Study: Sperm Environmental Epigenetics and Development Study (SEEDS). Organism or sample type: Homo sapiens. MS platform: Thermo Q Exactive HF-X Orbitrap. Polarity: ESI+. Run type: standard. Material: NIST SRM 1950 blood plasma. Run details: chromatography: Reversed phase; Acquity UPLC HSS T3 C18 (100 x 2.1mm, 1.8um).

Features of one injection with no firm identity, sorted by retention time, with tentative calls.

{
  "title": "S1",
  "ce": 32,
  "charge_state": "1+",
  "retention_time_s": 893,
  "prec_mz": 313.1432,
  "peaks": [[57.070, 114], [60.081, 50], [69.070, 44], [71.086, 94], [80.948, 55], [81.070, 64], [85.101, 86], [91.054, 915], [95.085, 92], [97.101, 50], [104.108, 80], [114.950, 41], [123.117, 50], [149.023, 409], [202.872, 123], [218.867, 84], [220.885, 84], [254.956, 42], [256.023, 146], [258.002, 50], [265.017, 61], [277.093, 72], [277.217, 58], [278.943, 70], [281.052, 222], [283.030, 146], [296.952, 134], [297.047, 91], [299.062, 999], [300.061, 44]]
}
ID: Small ions: 104.108 C5H14NO+, 97.101 C7H13+, 95.085 C7H11+, 91.054 C7H7+, 85.101 C6H13+, 81.070 C6H9+, 71.086 C5H11+, 57.070 C4H9+. Commonly read as 91.054 (benzyl or tropylium), though other structures fit. The spectrum may be mixed.

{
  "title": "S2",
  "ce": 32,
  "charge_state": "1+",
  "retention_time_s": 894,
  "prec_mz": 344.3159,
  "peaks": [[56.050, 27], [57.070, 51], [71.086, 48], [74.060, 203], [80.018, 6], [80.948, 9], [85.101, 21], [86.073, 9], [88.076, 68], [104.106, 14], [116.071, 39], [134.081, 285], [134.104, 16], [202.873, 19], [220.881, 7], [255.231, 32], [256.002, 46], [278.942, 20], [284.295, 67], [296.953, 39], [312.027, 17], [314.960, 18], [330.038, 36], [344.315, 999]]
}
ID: Ion formula C20H42NO3+; adduct and structure open. A better scan would help confirm this.
Assigned peaks: 56.050 C3H6N+ | 57.070 C4H9+ | 71.086 C5H11+ | 74.060 C3H8NO+ | 85.101 C6H13+ | 88.076 C4H10NO+ | 104.106 C5H14NO+ | 116.071 C5H10NO2+ | 134.081 C5H12NO3+ | 284.295 C18H38NO+ (C2H4O2 lost) | 344.315 precursor

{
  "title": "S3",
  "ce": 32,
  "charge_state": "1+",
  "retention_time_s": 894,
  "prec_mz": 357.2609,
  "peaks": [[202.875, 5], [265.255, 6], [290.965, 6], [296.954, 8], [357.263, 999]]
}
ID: Ion formula C18H38NaO5+; adduct and structure open. Another ion of the same compound would help confirm this.

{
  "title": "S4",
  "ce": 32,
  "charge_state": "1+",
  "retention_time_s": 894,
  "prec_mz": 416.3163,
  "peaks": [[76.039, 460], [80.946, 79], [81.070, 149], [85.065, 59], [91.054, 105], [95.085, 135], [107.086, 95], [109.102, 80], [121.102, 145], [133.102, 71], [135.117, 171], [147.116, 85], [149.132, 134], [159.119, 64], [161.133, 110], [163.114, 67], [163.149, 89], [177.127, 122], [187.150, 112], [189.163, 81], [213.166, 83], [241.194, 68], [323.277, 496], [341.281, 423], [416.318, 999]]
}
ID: Ion formula C26H42NO3+; adduct and structure open. Class: Steroids and steroid derivatives.
Assigned peaks: 76.039 C2H6NO2+ | 81.070 C6H9+ | 85.065 C5H9O+ | 91.054 C7H7+ | 95.085 C7H11+ | 107.086 C8H11+ | 109.102 C8H13+ | 121.102 C9H13+ | 133.102 C10H13+ | 135.117 C10H15+ | 147.116 C11H15+ | 149.132 C11H17+ | 161.133 C12H17+ | 163.149 C12H19+ | 177.127 C12H17O+ | 416.318 precursor

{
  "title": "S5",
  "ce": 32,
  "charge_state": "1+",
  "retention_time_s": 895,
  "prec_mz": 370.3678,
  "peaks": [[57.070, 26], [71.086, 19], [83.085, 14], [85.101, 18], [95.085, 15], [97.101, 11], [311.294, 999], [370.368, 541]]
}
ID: [M]+ of C23H48NO2; probably Choline stearate, CCCCCCCCCCCCCCCCCC(=O)OCC[N+](C)(C)C or a near isomer. Class: Organonitrogen compounds.
Assigned peaks: 311.294 C20H39O2+ (C3H9N lost) | 370.368 precursor
Candidates for C23H48NO2 [M]+, with the chance of each: Choline stearate, CCCCCCCCCCCCCCCCCC(=O)OCC[N+](C)(C)C (0.79) | none of these (0.21)

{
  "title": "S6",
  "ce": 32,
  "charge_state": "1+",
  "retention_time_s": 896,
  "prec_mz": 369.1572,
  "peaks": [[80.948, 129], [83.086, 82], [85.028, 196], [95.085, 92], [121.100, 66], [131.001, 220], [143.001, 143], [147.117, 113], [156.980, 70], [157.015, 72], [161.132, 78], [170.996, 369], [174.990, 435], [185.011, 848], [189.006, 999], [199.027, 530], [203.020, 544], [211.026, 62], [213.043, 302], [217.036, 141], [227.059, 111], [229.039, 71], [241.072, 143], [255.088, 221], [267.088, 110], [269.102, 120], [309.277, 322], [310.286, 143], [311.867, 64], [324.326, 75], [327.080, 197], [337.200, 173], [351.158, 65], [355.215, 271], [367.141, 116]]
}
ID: Reads as metal adduct ion.

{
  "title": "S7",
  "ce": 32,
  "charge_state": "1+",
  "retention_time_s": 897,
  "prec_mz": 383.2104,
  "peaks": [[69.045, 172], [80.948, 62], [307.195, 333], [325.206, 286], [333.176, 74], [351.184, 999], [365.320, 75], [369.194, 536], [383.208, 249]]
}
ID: Precursor loses CH4O to 351.184. Small ions: 69.045 C3H5N2+.

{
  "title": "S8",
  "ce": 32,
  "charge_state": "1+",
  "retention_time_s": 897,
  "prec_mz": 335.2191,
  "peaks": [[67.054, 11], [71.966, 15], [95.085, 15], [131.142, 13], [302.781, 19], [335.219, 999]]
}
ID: Ion formula C18H32NaO4+; adduct and structure open. Another ion of the same compound would help confirm this.

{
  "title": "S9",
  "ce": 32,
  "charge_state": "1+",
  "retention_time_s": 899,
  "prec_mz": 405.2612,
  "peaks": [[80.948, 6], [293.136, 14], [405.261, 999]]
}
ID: [M+Na]+ of C22H38O5, probably Triton X-45(n=4), CC(C)(C)CC(C)(C)c1ccc(OCCOCCOCCOCCO)cc1. Another ion of the same compound would help confirm this.
Assigned peaks: 293.136 C14H22NaO5+ (C8H16 lost) | 405.261 precursor

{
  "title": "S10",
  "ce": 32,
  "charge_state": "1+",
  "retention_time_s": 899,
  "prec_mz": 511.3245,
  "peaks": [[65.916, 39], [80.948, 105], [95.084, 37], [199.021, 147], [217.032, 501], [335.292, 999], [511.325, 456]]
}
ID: Ion formula probably C26H48NaO8+.
Assigned peaks: 199.021 C6H8NaO6+ | 217.032 C6H10NaO7+ | 335.292 C20H40NaO2+ (C6H8O6 lost) | 511.325 precursor

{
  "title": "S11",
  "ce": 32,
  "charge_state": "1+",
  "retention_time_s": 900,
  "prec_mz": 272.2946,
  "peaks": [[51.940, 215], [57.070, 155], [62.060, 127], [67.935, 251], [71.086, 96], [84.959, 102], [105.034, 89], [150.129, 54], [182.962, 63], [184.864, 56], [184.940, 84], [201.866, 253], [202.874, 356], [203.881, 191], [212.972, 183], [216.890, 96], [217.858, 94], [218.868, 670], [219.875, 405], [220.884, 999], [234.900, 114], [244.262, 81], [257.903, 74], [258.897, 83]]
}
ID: Reads as inorganic or metal-containing ion. A better scan would help confirm this.

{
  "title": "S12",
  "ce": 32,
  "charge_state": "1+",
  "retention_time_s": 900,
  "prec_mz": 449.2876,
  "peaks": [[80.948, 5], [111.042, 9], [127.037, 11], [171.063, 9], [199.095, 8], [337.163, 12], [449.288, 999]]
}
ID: [M+Na]+ of C24H42O6; best candidate, uncertain: CC(C)(C)CC(C)(C)c1ccc(OCCOCCOCCOCCOCCO)cc1.
Assigned peaks: 111.042 C4H8NaO2+ | 127.037 C4H8NaO3+ | 171.063 C6H12NaO4+ | 199.095 C8H16NaO4+ | 337.163 C16H26NaO6+ (C8H16 lost) | 449.288 precursor
Candidates for C24H42O6 [M+Na]+, with the chance of each: CC(C)(C)CC(C)(C)c1ccc(OCCOCCOCCOCCOCCO)cc1 (0.62) | CCCCCC(C)(C)c1ccc(OCCOCCOCCOCCOCCO)cc1 (0.05) | CCOCCOCCOCC(OCCO)Oc1ccc(C(C)(C)CC(C)(C)C)cc1 (0.04) | none of these (0.29)

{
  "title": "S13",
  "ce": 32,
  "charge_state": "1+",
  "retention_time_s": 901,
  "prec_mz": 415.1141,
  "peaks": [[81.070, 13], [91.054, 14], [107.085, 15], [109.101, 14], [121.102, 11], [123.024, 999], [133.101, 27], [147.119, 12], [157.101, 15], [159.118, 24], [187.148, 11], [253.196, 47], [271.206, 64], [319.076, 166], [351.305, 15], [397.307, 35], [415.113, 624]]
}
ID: Likely formula C26H16F2O3 ([M+H]+, ion C26H17F2O3+).
Assigned peaks: 123.024 C7H4FO+ | 415.113 precursor
Candidates for C26H16F2O3 [M+H]+, with the chance of each: O=C(c1ccc(F)cc1)c1ccc(Oc2ccc(C(=O)c3ccc(F)cc3)cc2)cc1 (0.30) | O=C(c1ccc(Oc2ccc(C(=O)c3ccccc3F)cc2)cc1)c1ccccc1F (0.05) | O=C(c1ccc(Oc2ccc(C(=O)c3cccc(F)c3)cc2)cc1)c1cccc(F)c1 (0.05) | O=C(c1ccc(F)cc1)c1ccccc1Oc1ccccc1C(=O)c1ccc(F)cc1 (0.05) | O=C(c1ccccc1F)c1ccccc1Oc1ccccc1C(=O)c1ccccc1F (0.05) | none of these (0.50)

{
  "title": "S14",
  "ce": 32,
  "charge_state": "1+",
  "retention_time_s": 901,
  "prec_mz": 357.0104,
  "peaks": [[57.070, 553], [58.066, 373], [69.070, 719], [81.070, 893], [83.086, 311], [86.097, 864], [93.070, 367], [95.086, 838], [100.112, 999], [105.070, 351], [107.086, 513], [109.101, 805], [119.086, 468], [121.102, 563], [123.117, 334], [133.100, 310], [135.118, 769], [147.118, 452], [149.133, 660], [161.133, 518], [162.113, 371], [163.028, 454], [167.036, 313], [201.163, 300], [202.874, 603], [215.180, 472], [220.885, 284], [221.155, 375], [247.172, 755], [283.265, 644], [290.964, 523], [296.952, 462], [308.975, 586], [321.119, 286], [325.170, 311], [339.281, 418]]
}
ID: Reads as inorganic or metal-containing ion. A better scan would help confirm this. The spectrum may be mixed.

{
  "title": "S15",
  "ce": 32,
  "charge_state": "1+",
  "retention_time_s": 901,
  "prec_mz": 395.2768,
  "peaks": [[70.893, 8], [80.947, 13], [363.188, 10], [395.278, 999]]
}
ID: Ion formula probably C21H40NaO5+. Another ion of the same compound would help confirm this.

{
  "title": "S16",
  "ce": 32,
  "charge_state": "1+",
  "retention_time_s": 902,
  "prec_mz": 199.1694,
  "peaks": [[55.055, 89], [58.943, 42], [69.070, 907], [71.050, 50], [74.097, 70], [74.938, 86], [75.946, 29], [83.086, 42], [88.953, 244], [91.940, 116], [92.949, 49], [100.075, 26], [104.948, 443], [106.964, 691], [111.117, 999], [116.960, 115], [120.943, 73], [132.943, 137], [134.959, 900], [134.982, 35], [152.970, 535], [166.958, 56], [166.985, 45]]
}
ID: Ion formula C12H23O2+; adduct and structure open. Some main peaks are unassigned, so the spectrum may be mixed. The spectrum may be mixed.
